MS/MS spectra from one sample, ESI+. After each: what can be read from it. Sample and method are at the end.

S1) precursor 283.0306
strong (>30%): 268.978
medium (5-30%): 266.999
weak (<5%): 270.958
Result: Likely inorganic or metal-containing ion. RT = 18.0 min

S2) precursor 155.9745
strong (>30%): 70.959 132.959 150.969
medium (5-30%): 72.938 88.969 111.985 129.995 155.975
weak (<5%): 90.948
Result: Likely inorganic or metal-containing ion. RT = 17.2 min

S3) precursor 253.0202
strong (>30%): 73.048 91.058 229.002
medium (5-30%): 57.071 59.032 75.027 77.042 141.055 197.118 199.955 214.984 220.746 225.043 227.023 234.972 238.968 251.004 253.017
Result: Likely iron adduct ion: FeC7H17O4S+. RT = 16.9 min

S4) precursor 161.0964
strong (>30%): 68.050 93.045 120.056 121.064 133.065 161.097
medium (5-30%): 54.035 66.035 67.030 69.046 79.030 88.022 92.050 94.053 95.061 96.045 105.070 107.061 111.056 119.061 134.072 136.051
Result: Ion formula probably C11H13O+. RT = 17.1 min

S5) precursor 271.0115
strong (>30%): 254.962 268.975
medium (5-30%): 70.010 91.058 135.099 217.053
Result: Likely inorganic or metal-containing ion. RT = 17.6 min

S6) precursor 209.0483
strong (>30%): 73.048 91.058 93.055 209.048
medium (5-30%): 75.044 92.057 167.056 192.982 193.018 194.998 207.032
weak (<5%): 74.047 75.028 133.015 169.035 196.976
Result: Likely metal adduct ion. RT = 17.9 min

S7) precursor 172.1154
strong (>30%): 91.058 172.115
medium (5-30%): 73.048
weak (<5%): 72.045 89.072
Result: No confident match or formula. RT = 18.0 min

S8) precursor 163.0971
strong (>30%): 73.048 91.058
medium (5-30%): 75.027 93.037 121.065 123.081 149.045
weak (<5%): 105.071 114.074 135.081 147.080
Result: Not annotated. RT = 17.9 min

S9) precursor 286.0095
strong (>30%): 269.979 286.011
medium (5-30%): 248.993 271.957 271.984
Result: Likely inorganic or metal-containing ion. RT = 17.8 min

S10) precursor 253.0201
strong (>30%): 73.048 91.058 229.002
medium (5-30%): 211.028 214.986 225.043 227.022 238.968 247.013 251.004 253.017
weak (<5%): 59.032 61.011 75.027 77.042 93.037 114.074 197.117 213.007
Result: Likely iron adduct ion: FeC7H17O4S+. RT = 17.6 min

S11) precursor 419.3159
strong (>30%): 57.071 71.086 85.102 149.024
medium (5-30%): 217.988
Result: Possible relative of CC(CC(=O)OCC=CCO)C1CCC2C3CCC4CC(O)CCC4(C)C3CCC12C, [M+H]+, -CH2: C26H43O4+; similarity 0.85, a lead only. Candidate ion formulas, none certain: C26H43O4+, score 0.86. The first would be C26H42O4 as [M+H]+. Assuming C26H43O4+: peaks explained: 149.024 C8H5O3+, 85.102 C6H13+, 71.086 C5H11+, 57.071 C4H9+. RT = 17.3 min

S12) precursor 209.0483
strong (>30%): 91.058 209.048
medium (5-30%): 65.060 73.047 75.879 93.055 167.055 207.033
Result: Likely siloxane background ion. RT = 16.9 min

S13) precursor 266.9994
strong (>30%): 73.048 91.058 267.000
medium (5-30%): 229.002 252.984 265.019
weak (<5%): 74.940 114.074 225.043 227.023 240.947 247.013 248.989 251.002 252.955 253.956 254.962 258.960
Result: Likely metal adduct ion. RT = 17.4 min

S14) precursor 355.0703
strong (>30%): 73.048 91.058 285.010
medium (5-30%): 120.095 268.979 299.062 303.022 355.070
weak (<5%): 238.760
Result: Likely siloxane background ion. RT = 17.4 min

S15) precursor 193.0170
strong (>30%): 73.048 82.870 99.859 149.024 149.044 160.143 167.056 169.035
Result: Likely siloxane background ion. RT = 17.4 min

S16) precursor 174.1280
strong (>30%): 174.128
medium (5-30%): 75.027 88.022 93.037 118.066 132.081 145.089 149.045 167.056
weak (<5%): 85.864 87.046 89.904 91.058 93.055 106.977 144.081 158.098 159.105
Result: Composition C12H16N+; not identified further. This scan alone may not settle the call. RT = 17.5 min

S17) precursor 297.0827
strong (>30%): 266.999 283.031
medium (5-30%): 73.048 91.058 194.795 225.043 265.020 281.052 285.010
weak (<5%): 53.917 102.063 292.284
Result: Likely iron adduct ion: FeC10H25O4S+. RT = 17.4 min

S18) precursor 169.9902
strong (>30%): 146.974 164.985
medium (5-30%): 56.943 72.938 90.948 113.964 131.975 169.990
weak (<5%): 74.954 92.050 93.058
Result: Likely inorganic or metal-containing ion. RT = 17.2 min

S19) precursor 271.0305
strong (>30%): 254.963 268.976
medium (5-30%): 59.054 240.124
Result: Likely inorganic or metal-containing ion. RT = 17.9 min

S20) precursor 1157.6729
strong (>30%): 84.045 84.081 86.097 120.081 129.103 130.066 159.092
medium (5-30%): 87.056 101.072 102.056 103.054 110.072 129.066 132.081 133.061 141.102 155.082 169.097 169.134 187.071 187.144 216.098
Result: By mass alone: 169.097 C8H13N2O2+, 155.082 C7H11N2O2+, 141.102 C7H13N2O+, 132.081 C9H10N+, 130.066 C9H8N+, 129.103 C6H13N2O+, 129.066 C5H9N2O2+, 120.081 C8H10N+, 110.072 C5H8N3+, 103.054 C8H7+, 102.056 C4H8NO2+, 101.072 C4H9N2O+, 87.056 C3H7N2O+, 86.097 C5H12N+, 84.081 C5H10N+, 84.045 C4H6NO+. Commonly read as 130.066 (indole methylene), 120.081 (phenylalanine immonium), 110.072 (histidine immonium), though other structures fit. RT = 17.2 min

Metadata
MS platform: Q Exactive HF
Study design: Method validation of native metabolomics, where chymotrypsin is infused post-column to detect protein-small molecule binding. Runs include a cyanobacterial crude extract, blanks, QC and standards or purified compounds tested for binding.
Run type: standard
Dataset: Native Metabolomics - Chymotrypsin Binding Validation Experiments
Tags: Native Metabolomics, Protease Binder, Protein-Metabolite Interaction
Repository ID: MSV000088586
